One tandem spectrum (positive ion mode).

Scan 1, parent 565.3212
565.3164 100 C25H50NaO12+ precursor
89.0597 11 C4H9O2+
133.0859 5 C6H13O3+
167.0702 2 C9H11O3+
87.0440 2 C4H7O2+
507.2705 1
177.1120 1 C8H17O4+
73.0284 1 C3H5O2+
184.0731 1 C9H12O4+•
547.2924 1
181.0497 1 C9H9O4+
199.0946 1 C8H16NaO4+
287.1458 1 C12H24NaO6+
155.0684 1 C6H12NaO3+
What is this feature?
Best ion formula, uncertain: C25H50NaO12+. This ion alone may not settle the call. (p = 0.64). Retention 251 s.

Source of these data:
Mass spectrometer: Q Exactive
Run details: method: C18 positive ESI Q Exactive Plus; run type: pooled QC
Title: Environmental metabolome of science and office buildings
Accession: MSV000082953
